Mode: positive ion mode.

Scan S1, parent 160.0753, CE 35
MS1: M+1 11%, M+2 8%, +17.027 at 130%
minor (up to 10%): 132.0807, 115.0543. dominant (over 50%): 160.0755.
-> Ion formula C10H10NO+; adduct and structure open. This scan alone may not settle the call. (p = 0.95). Eluted at 12.4 min.
Fragment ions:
- 115.0543 C9H7+
- 132.0807 C9H10N+
- 160.0755 C10H10NO+ (precursor)
Possible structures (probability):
- Echinopsine, Cn1ccc(=O)c2ccccc21 as [M+H]+: 0.06
- 5-Hydroxytryptophol, OCCc1c[nH]c2ccc(O)cc12 as [M+H-H2O]+: 0.05
- something else: 0.89

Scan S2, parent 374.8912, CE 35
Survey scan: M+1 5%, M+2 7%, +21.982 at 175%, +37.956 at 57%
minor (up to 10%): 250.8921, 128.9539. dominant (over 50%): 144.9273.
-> Reads as inorganic or metal-containing ion. (p = 0.80). Eluted at 17.3 min.

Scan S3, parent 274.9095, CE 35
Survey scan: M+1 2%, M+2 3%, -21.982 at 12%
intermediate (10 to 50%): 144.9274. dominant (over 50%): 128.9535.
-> Reads as inorganic or metal-containing ion. (p = 0.80). Eluted at 17.3 min.

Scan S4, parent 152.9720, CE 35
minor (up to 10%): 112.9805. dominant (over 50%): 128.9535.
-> Reads as inorganic or metal-containing ion. (p = 0.65). Eluted at 17.5 min.

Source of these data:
Source: Mus musculus
MS platform: Thermo Q Exactive Orbitrap
Treatment: 13C-glucose infusion of dam for 3 hours
Material: maternal serum
Health: normal pregnancy (euglycemic)
Time: embryonic day 12
Genotype: wild type dam
Sample: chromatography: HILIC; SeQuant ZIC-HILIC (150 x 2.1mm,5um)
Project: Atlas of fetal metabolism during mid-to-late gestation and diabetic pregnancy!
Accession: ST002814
